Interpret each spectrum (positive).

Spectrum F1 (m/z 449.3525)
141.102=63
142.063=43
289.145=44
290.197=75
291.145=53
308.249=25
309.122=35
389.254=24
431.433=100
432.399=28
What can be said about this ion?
Small ions: 141.102 C7H13N2O+. No confident formula. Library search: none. Observed at 87.6 min.

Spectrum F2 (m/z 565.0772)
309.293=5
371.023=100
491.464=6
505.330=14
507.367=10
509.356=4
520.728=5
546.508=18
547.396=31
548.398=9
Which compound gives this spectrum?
Tentatively dTDP-D-glucose, Cc1cn(C2CC(O)C(COP(=O)(O)OP(=O)(O)OC3OC(CO)C(O)C(O)C3O)O2)c(=O)[nH]c1=O or a related isomer (C16H26N2O16P2, [M+H]+). (p = 0.58). Observed at 87.9 min.
Structure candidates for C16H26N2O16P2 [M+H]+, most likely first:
dTDP-D-glucose, Cc1cn(C2CC(O)C(COP(=O)(O)OP(=O)(O)OC3OC(CO)C(O)C(O)C3O)O2)c(=O)[nH]c1=O 58%
other 42%

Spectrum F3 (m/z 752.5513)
361.161=16
364.222=100 [C17H35NO5P+]
365.249=10
389.238=49
390.074=6
392.247=68
611.546=29 [C38H76O3P+ (loss of C5H3NO4)]
628.618=8
693.554=8 [C42H78O5P+ (loss of CHNO2)]
734.559=26
Which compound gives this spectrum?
A weak lead: PE 38:3, C43H80NO8P, [M+H-H2O]+. (p = 0.59). Observed at 85.7 min.

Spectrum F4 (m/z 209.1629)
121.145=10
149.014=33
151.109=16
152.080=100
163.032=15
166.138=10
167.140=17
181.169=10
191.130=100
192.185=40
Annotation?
Precursor loses CO to 181.169. No confident formula. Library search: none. Observed at 84.2 min.

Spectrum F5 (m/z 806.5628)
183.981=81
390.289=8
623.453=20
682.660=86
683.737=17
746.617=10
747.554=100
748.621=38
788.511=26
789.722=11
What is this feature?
Best ion formula, uncertain: C46H81NO8P+. Much of the strong signal is not assigned to this ion. Observed at 87.6 min.

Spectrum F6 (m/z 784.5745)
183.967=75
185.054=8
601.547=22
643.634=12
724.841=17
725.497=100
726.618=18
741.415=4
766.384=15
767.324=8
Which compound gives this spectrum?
Best ion formula, uncertain: C42H84NNaO8P+. This ion alone may not settle the call. Observed at 88.7 min.

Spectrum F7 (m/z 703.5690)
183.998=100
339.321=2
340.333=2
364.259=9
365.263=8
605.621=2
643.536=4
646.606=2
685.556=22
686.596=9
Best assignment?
Ranked ion formulas (unconfirmed): C39H80N2O6P+ (61% of fragment height). Top candidate: [M+H]+ of C39H79N2O6P. Under C39H80N2O6P+: main product ions: 685.556 C39H78N2O5P+, 643.536 C38H76O5P+, 364.259 C18H39NO4P+. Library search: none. Observed at 89.4 min.

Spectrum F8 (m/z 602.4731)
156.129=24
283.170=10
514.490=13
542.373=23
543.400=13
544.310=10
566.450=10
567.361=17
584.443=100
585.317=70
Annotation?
Best ion formula, uncertain: C37H64NO5+. This scan alone may not settle the call. Observed at 89.8 min.

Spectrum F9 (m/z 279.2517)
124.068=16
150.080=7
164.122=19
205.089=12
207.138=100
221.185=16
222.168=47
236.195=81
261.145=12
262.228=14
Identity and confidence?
Best ion formula, uncertain: C16H31N4+. This scan alone may not settle the call. Much of the strong signal is not assigned to this ion. Observed at 87.4 min.

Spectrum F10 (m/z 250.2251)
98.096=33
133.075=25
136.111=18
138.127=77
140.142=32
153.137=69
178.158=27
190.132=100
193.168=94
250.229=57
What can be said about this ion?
Small ions: 153.137 C9H17N2+, 140.142 C9H18N+, 138.127 C9H16N+, 98.096 C6H12N+. No confident formula. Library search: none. Observed at 86.8 min.

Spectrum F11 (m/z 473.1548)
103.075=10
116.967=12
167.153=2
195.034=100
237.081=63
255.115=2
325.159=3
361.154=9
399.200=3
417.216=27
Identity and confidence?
The ion at 237.081 would be the monomer if this is a proton-bound dimer. Small ions: 103.075 C5H11O2+. Ranked ion formulas (unconfirmed): C20H29N2O9S+ (69% of fragment height). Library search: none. Observed at 84.4 min.

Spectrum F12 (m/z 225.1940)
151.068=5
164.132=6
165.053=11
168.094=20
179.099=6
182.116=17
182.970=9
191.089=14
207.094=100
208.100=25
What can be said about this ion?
Composition C13H25N2O+; not identified further. This scan alone may not settle the call. Much of the strong signal is not assigned to this ion. Observed at 84.9 min.

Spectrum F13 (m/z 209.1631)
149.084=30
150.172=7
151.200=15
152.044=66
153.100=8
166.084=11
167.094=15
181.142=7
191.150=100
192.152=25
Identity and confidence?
Best ion formula, uncertain: C12H21N2O+. Much of the strong signal is not assigned to this ion. Observed at 88.6 min.

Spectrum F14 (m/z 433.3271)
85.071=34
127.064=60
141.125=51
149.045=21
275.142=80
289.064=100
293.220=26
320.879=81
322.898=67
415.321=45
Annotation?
Best ion formula, uncertain: C27H45O4+. Much of the strong signal is not assigned to this ion. Observed at 84.8 min.

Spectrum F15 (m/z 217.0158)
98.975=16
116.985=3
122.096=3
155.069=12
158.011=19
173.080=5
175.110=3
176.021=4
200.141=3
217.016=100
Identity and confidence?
No confident formula. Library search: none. Observed at 87.5 min.

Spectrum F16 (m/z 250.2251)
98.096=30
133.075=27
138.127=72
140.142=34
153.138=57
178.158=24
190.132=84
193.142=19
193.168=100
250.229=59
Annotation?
Small ions: 153.138 C9H17N2+, 140.142 C9H18N+, 138.127 C9H16N+, 98.096 C6H12N+. No confident formula. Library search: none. Observed at 89.2 min.

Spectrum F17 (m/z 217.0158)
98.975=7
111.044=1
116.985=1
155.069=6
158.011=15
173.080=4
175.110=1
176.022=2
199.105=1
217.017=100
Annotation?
Small ions: 111.044 C6H7O2+. No confident formula. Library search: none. Observed at 86.4 min.

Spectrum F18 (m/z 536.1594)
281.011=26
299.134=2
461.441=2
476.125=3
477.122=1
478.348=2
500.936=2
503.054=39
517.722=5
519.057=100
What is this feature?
Likely siloxane background ion. This scan alone may not settle the call. (p = 0.93). Observed at 86.9 min.

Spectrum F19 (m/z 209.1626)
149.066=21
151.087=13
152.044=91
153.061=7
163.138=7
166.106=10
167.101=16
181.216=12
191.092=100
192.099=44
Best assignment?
Best ion formula, uncertain: C12H21N2O+. This scan alone may not settle the call. Much of the strong signal is not assigned to this ion. Observed at 86.8 min.

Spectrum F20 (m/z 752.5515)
361.260=12 [C22H35NO3+•]
364.190=100 [C23H26NO3+]
365.156=9
389.288=46
390.404=5
392.228=59
611.538=34 [C41H71O3+ (loss of C2H8NO4P)]
628.631=5
693.493=6
734.527=30
What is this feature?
Likely formula C43H78NO7P ([M+H]+, ion C43H79NO7P+). Class: Glycerophospholipids. (p = 0.73). Observed at 84.6 min.

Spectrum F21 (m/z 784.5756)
183.982=85
184.837=6
579.652=4
601.641=8
643.603=11
724.395=9
725.501=100 [C39H75NaO8P+ (loss of C3H9N)]
726.552=16 [C42H79O7P+•]
766.583=16
767.503=6
Which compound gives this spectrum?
Best ion formula, uncertain: C42H84NNaO8P+. Class: Glycerophospholipids. (p = 0.59). Observed at 86.4 min.

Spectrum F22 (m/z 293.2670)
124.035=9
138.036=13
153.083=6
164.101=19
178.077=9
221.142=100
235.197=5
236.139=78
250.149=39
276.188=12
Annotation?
Composition C17H33N4+; not identified further. This scan alone may not settle the call. Much of the strong signal is not assigned to this ion. Observed at 89.3 min.

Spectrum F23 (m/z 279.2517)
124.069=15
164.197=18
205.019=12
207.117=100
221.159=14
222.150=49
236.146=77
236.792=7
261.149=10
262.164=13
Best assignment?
Best ion formula, uncertain: C16H31N4+. This scan alone may not settle the call. Much of the strong signal is not assigned to this ion. Observed at 84.0 min.

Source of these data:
Species: Mus musculus
Sample metadata: strain: C57BL/6J; material: lung; method: LC-MS/MS lipidomics, HSS T3 column, Velos Orbitrap, positive mode
Project: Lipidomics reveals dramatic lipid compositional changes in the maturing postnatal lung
